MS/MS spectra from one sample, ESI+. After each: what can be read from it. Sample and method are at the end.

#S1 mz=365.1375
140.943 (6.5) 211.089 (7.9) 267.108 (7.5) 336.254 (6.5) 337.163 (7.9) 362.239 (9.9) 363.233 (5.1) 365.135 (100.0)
Best ion formula, uncertain: C20H22NaO5+. This ion alone may not settle the call. It comes off at 129 s.

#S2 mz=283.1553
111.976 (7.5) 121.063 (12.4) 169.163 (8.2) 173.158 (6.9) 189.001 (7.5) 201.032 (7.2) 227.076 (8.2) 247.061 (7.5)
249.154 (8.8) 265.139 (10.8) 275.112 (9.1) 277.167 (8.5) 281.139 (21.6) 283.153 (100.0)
Best ion formula, uncertain: C15H23O5+. A better scan would help confirm this. It comes off at 147 s.

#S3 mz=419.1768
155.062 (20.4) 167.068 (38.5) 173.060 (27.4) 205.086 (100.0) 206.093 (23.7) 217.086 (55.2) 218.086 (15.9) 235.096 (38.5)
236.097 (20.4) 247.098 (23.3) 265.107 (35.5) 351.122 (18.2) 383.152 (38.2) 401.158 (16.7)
Likely metal adduct ion. Confidence 0.55. It comes off at 214 s.

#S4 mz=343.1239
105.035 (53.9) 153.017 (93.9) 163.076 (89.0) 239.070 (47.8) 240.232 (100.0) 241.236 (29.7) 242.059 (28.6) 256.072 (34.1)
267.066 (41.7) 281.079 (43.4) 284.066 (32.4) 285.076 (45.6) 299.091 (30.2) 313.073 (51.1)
Reads as calcium adduct ion (CaC18H23O4+). Confidence 0.66. It comes off at 279 s.

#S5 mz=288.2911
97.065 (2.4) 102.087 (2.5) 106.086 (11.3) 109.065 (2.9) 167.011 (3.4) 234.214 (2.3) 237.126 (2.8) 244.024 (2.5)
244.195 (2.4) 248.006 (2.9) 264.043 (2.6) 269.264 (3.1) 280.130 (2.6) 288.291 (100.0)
Best ion formula, uncertain: C17H38NO2+. A better scan would help confirm this. It comes off at 279 s.

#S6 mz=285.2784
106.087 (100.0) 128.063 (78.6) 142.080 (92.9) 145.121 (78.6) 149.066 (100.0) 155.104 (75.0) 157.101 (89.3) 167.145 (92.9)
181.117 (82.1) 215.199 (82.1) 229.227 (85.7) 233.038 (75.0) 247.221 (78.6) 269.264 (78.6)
Best ion formula, uncertain: C18H37O2+. A better scan would help confirm this. Some main peaks are unassigned, so the spectrum may be mixed. It comes off at 286 s.

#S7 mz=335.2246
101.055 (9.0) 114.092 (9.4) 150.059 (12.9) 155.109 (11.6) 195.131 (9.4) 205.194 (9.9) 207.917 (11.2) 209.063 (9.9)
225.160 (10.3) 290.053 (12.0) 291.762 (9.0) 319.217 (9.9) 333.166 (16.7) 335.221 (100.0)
Best ion formula, uncertain: C20H31O4+. A better scan would help confirm this. It comes off at 317 s.

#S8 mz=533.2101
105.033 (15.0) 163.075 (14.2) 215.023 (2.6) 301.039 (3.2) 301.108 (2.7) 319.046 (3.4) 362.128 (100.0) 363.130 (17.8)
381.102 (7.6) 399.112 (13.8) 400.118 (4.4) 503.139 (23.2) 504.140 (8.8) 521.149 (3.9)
[M+H]+ of C26H25FN8O4; best candidate, uncertain: C#CCN(Cc1cc2c(=O)[nH]c(C)nc2cc1C)c1ccc(C(=O)NC(CCc2nn[nH]n2)C(=O)O)c(F)c1. A better scan would help confirm this. Confidence 0.66. It comes off at 367 s.
Structure candidates for C26H25FN8O4 [M+H]+, most likely first: C#CCN(Cc1cc2c(=O)[nH]c(C)nc2cc1C)c1ccc(C(=O)NC(CCc2nn[nH]n2)C(=O)O)c(F)c1, p=66%; not listed, p=34%

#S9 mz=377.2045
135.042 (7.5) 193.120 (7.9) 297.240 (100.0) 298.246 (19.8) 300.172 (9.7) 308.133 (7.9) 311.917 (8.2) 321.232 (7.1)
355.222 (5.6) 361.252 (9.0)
Tentatively 2-(2-dodecoxyethoxy)ethyl dihydrogen phosphate, CCCCCCCCCCCCOCCOCCOP(=O)(O)O or a related isomer (C16H35O6P, [M+Na]+). Confidence 0.57. It comes off at 371 s.
Structure candidates for C16H35O6P [M+Na]+, most likely first: 2-(2-dodecoxyethoxy)ethyl dihydrogen phosphate, CCCCCCCCCCCCOCCOCCOP(=O)(O)O, p=57%; not listed, p=43%
Peak assignments: m/z 297.240 C16H34NaO3+

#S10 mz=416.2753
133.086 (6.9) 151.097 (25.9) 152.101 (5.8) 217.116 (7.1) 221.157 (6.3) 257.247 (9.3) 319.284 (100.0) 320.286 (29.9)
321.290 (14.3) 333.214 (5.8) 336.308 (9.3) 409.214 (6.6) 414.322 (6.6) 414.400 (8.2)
Best ion formula, uncertain: C23H39NNaO4+. This ion alone may not settle the call. It comes off at 379 s.

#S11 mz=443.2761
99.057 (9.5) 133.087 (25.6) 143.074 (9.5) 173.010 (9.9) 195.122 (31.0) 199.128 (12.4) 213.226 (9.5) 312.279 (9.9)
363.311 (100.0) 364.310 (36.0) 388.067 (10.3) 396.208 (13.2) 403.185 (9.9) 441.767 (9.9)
Tentatively CCCCCCCCCCCCOCCOCCOCCOCCOP(=O)(O)O or a related isomer (C20H43O8P, [M+H]+). A better scan would help confirm this. Confidence 0.62. It comes off at 382 s.
Structure candidates for C20H43O8P [M+H]+, most likely first: CCCCCCCCCCCCOCCOCCOCCOCCOP(=O)(O)O, p=62%; not listed, p=38%
Peak assignments: m/z 133.087 C6H13O3+; m/z 195.122 C8H19O5+; m/z 363.311 C20H43O5+

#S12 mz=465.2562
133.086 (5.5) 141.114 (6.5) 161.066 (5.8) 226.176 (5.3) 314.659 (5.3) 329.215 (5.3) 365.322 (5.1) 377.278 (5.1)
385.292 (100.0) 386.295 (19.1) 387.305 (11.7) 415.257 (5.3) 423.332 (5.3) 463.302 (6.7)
Tentatively CCCCCCCCCCCCOCCOCCOCCOCCOP(=O)(O)O or a related isomer (C20H43O8P, [M+Na]+). This ion alone may not settle the call. Confidence 0.56. It comes off at 383 s.
Peak assignments: m/z 133.086 C6H13O3+; m/z 385.292 C20H42NaO5+

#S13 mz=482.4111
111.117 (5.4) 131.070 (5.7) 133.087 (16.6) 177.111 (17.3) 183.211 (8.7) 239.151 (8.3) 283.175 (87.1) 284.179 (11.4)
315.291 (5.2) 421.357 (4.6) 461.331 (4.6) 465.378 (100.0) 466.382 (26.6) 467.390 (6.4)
Likely formula C25H52O7 ([M+NH4]+, ion C25H56NO7+). Class: Organooxygen compounds. Confidence 0.86. It comes off at 413 s.
Structure candidates for C25H52O7 [M+NH4]+, most likely first: CCCCCCCCCCCCCOCCOCCOCCOCCOCCOCCO, p=33%; CC(C)CCCCCCCCCCOCCOCCOCCOCCOCCOCCO, p=15%; not listed, p=52%
Peak assignments: m/z 111.117 C8H15+; m/z 131.070 C6H11O3+; m/z 183.211 C13H27+; m/z 283.175 C12H27O7+; m/z 465.378 C25H53O7+

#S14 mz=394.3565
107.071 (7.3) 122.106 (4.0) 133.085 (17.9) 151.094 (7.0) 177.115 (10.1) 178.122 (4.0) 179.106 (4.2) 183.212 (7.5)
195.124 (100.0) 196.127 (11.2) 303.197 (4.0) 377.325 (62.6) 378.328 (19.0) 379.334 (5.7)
Likely formula C21H44O5 ([M+NH4]+, ion C21H48NO5+). It comes off at 414 s.

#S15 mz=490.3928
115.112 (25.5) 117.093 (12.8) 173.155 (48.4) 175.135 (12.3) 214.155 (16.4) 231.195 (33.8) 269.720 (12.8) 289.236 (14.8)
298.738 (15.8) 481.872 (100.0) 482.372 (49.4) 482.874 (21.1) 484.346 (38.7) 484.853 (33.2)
Best ion formula, uncertain: C30H52NO4+. A better scan would help confirm this. Some main peaks are unassigned, so the spectrum may be mixed. It comes off at 485 s.

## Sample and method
Source: Homo sapiens
Instrument: maXis
This injection: material: skin swab
Study: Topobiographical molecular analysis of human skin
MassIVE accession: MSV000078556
